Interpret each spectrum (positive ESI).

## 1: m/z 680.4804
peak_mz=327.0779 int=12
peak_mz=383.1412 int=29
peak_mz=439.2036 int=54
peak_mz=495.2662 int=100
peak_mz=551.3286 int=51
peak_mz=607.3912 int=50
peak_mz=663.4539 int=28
Likely Tris(2,4-di-tert-butylphenyl)phosphate, CC(C)(C)c1ccc(OP(=O)(Oc2ccc(C(C)(C)C)cc2C(C)(C)C)Oc2ccc(C(C)(C)C)cc2C(C)(C)C)c(C(C)(C)C)c1 (C42H63O4P, [M+NH4]+). Likely class: Organic phosphoric acids and derivatives. It comes off at 670 s.
Chance of each structure for C42H63O4P [M+NH4]+: Tris(2,4-di-tert-butylphenyl)phosphate, CC(C)(C)c1ccc(OP(=O)(Oc2ccc(C(C)(C)C)cc2C(C)(C)C)Oc2ccc(C(C)(C)C)cc2C(C)(C)C)c(C(C)(C)C)c1, p=84% | something else, p=16%
Peak formulas, by exact mass: 663.4539 = C42H64O4P+ | 607.3912 = C38H56O4P+ | 551.3286 = C34H48O4P+ | 495.2662 = C30H40O4P+ | 439.2036 = C26H32O4P+ | 383.1412 = C22H24O4P+ | 327.0779 = C18H16O4P+

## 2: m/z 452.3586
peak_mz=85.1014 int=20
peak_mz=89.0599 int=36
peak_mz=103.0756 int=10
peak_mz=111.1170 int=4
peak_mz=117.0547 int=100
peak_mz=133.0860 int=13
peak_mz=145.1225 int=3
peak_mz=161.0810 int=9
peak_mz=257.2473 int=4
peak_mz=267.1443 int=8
[M+NH4]+ of C23H46O7; a weak lead is CCCCCCCCCCCCOCCOCCOCCOCCOCC(=O)OC or something close to it. It comes off at 670 s.
Chance of each structure for C23H46O7 [M+NH4]+: CCCCCCCCCCCCOCCOCCOCCOCCOCC(=O)OC, p=60% | something else, p=40%
Peak formulas, by exact mass: 267.1443 = C11H23O7+ | 161.0810 = C7H13O4+ | 133.0860 = C6H13O3+ | 117.0547 = C5H9O3+ | 111.1170 = C8H15+ | 103.0756 = C5H11O2+ | 89.0599 = C4H9O2+ | 85.1014 = C6H13+

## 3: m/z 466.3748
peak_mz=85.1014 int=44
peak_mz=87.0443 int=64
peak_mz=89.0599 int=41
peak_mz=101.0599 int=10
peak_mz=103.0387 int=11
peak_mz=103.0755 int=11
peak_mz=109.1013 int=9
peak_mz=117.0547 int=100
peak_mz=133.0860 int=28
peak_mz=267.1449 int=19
[M+NH4]+ of C24H48O7; a weak lead is CCCCCCCCCCCCCOCCOCCOCCOCCOCC(=O)OC or something close to it. It comes off at 671 s.
Chance of each structure for C24H48O7 [M+NH4]+: CCCCCCCCCCCCCOCCOCCOCCOCCOCC(=O)OC, p=58% | something else, p=42%
Peak formulas, by exact mass: 267.1449 = C11H23O7+ | 117.0547 = C5H9O3+ | 109.1013 = C8H13+ | 103.0755 = C5H11O2+ | 103.0387 = C4H7O3+ | 101.0599 = C5H9O2+ | 87.0443 = C4H7O2+ | 85.1014 = C6H13+

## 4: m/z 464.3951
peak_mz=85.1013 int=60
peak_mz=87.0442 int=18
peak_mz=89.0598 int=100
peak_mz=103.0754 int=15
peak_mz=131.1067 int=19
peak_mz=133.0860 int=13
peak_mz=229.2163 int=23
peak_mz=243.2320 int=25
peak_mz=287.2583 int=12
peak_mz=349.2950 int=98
Ion C25H54NO6+, likely [M+NH4]+ of C25H50O6; structure open. It comes off at 673 s.
Peak formulas, by exact mass: 349.2950 = C19H41O5+ | 287.2583 = C17H35O3+ | 243.2320 = C15H31O2+ | 229.2163 = C14H29O2+ | 131.1067 = C7H15O2+ | 103.0754 = C5H11O2+ | 87.0442 = C4H7O2+ | 85.1013 = C6H13+

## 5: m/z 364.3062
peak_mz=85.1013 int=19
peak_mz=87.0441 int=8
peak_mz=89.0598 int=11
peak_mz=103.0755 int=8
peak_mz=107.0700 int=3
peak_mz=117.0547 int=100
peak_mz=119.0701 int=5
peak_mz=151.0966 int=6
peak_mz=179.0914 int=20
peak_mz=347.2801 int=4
[M+NH4]+ of C19H38O5; a weak lead is methyl 2-[2-(2-dodecoxyethoxy)ethoxy]acetate, CCCCCCCCCCCCOCCOCCOCC(=O)OC or something close to it. It comes off at 674 s.
Chance of each structure for C19H38O5 [M+NH4]+: methyl 2-[2-(2-dodecoxyethoxy)ethoxy]acetate, CCCCCCCCCCCCOCCOCCOCC(=O)OC, p=54% | something else, p=46%
Peak formulas, by exact mass: 347.2801 = C19H39O5+ | 179.0914 = C7H15O5+ | 151.0966 = C6H15O4+ | 119.0701 = C5H11O3+ | 117.0547 = C5H9O3+ | 103.0755 = C5H11O2+ | 87.0441 = C4H7O2+ | 85.1013 = C6H13+

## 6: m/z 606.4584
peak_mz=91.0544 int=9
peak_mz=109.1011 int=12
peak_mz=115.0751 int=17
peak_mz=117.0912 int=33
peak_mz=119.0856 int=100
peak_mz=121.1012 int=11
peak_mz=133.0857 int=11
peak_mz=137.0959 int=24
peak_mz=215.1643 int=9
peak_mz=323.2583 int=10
Ion C32H64NO9+, likely [M+NH4]+ of C32H60O9; structure open. It comes off at 675 s.
Peak formulas, by exact mass: 323.2583 = C20H35O3+ | 215.1643 = C12H23O3+ | 137.0959 = C9H13O+ | 121.1012 = C9H13+ | 119.0856 = C9H11+ | 117.0912 = C6H13O2+ | 115.0751 = C6H11O2+ | 109.1011 = C8H13+ | 91.0544 = C7H7+

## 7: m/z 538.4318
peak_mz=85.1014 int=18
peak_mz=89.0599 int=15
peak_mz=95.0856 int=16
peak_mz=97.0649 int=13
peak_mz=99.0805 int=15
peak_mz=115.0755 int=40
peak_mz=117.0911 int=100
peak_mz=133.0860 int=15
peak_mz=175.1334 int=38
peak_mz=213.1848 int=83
Tentative composition C28H60NO8+. The call may need more than this one scan. It comes off at 675 s.
Chance of each structure for C28H56O8 [M+NH4]+: CCCCCCCCCCCCCCCOCCOCCOCCOCCOCCOCC(=O)OC, p=18% | something else, p=82%
Peak formulas, by exact mass: 213.1848 = C13H25O2+ | 175.1334 = C9H19O3+ | 117.0911 = C6H13O2+ | 115.0755 = C6H11O2+ | 99.0805 = C6H11O+ | 97.0649 = C6H9O+ | 95.0856 = C7H11+ | 85.1014 = C6H13+

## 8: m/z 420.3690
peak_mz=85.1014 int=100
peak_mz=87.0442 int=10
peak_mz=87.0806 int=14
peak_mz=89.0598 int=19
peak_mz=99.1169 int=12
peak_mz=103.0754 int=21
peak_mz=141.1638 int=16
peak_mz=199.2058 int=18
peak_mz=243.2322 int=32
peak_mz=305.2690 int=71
Ion C23H50NO5+, likely [M+NH4]+ of C23H46O5; structure open. It comes off at 677 s.
Peak formulas, by exact mass: 305.2690 = C17H37O4+ | 243.2322 = C15H31O2+ | 199.2058 = C13H27O+ | 141.1638 = C10H21+ | 103.0754 = C5H11O2+ | 99.1169 = C7H15+ | 87.0806 = C5H11O+ | 87.0442 = C4H7O2+ | 85.1014 = C6H13+

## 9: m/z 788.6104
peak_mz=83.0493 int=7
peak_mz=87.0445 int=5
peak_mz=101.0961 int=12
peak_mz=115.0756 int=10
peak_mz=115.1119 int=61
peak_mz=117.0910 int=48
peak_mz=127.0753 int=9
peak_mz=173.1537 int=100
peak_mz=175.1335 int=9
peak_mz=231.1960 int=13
Ion C40H86NO13+, likely [M+NH4]+ of C40H82O13; structure open. Likely class: Organooxygen compounds. It comes off at 677 s.
Chance of each structure for C40H82O13 [M+NH4]+: CCCCOCC(C)OCC(C)OCC(C)OCC(C)OCC(C)OCC(C)OCC(C)OCC(C)OCC(C)OCC(C)OCC(C)OCC(C)O, p=49% | CCCCOC(C)COC(C)COC(C)COC(C)COC(C)COC(C)COC(C)COC(C)COC(C)COC(C)COC(C)COC(C)CO, p=15% | something else, p=36%
Peak formulas, by exact mass: 231.1960 = C13H27O3+ | 175.1335 = C9H19O3+ | 173.1537 = C10H21O2+ | 127.0753 = C7H11O2+ | 117.0910 = C6H13O2+ | 115.1119 = C7H15O+ | 115.0756 = C6H11O2+ | 101.0961 = C6H13O+ | 87.0445 = C4H7O2+ | 83.0493 = C5H7O+

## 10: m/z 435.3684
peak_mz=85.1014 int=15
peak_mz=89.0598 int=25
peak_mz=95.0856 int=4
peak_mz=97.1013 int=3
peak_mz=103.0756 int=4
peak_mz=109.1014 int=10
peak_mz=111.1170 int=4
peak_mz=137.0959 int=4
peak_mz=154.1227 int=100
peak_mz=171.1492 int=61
Tentative composition C24H51O6+. Much of the strong signal is not assigned to this ion. It comes off at 678 s.

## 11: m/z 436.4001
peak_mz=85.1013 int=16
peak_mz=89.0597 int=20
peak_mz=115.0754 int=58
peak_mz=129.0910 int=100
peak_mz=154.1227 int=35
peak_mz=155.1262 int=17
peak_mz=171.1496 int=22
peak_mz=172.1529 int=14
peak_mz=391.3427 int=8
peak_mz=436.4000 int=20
Composition C24H54NO5+; not identified further. This scan alone may not settle the call. It comes off at 679 s.
Peak formulas, by exact mass: 436.4000 = C24H54NO5+ (precursor) | 391.3427 = C22H47O5+ | 154.1227 = C9H16NO+ | 129.0910 = C7H13O2+ | 115.0754 = C6H11O2+ | 85.1013 = C6H13+

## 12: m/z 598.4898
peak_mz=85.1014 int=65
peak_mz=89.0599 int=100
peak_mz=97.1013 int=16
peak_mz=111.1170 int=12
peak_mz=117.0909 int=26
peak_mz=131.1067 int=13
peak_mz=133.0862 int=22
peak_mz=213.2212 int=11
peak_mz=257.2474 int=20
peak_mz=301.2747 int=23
Ion C31H68NO9+, likely [M+NH4]+ of C31H64O9; structure open. Likely class: Organooxygen compounds. It comes off at 680 s.
Chance of each structure for C31H64O9 [M+NH4]+: CCCCCCCCCCCCOCCOCCOCCOCCOCCOCCOCCOCCOC(C)C, p=9% | CCCCCCCCCCCCOCC(C)OCC(C)OCC(C)OCCOCCOCCOCCOCCO, p=4% | something else, p=87%
Peak formulas, by exact mass: 301.2747 = C18H37O3+ | 257.2474 = C16H33O2+ | 213.2212 = C14H29O+ | 131.1067 = C7H15O2+ | 117.0909 = C6H13O2+ | 111.1170 = C8H15+ | 97.1013 = C7H13+ | 85.1014 = C6H13+

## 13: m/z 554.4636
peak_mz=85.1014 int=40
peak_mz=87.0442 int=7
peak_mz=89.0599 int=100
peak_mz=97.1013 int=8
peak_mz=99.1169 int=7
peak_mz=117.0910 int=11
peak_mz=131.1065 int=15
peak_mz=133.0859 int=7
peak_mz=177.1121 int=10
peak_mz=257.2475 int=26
Ion C29H64NO8+, likely [M+NH4]+ of C29H60O8; structure open. Likely class: Organooxygen compounds. It comes off at 681 s.
Chance of each structure for C29H60O8 [M+NH4]+: CCCCCCCCCCCCOCCOCCOCCOCCOCCOCCOCCOC(C)C, p=30% | CCCCCCCCCCCCOCCOCCOCCOCCOCCOCCOCCOCCC (in silico), p=6% | something else, p=64%
Peak formulas, by exact mass: 257.2475 = C16H33O2+ | 131.1065 = C7H15O2+ | 117.0910 = C6H13O2+ | 99.1169 = C7H15+ | 97.1013 = C7H13+ | 87.0442 = C4H7O2+ | 85.1014 = C6H13+

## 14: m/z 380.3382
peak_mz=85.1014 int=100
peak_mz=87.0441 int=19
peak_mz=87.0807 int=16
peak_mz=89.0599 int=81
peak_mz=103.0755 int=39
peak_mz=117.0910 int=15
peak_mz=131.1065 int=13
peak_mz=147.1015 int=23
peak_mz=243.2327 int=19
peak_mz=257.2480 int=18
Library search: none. No formula scored well. Fragments with one fitting formula: 117.0910 C6H13O2+, 103.0755 C5H11O2+, 89.0599 C4H9O2+, 87.0807 C5H11O+, 87.0441 C4H7O2+, 85.1014 C6H13+. Commonly read as 89.0599 (polyethylene glycol unit), though other structures fit. It comes off at 681 s.

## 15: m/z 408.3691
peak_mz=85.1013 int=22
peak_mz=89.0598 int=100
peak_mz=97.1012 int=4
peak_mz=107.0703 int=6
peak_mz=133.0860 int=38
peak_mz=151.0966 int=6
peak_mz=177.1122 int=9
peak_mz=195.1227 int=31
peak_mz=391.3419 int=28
[M+NH4]+ of C22H46O5; a weak lead is 2-[2-[2-(2-tetradecoxyethoxy)ethoxy]ethoxy]ethanol, CCCCCCCCCCCCCCOCCOCCOCCOCCO or something close to it. Likely class: Organooxygen compounds. It comes off at 682 s.
Chance of each structure for C22H46O5 [M+NH4]+: 2-[2-[2-(2-tetradecoxyethoxy)ethoxy]ethoxy]ethanol, CCCCCCCCCCCCCCOCCOCCOCCOCCO, p=69% | something else, p=31%
Peak formulas, by exact mass: 391.3419 = C22H47O5+ | 195.1227 = C8H19O5+ | 151.0966 = C6H15O4+ | 107.0703 = C4H11O3+ | 85.1013 = C6H13+

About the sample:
Source given for the study: environmental samples
Instrument: Q Exactive
Preparation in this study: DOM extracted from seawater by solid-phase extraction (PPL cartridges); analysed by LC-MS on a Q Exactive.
Extract: solid-phase extraction (PPL)
Method: Q Exactive LC-MS
Material: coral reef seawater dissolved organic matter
Setting: coral reef
Data set: DOM - Curacao Coral Reef
Repository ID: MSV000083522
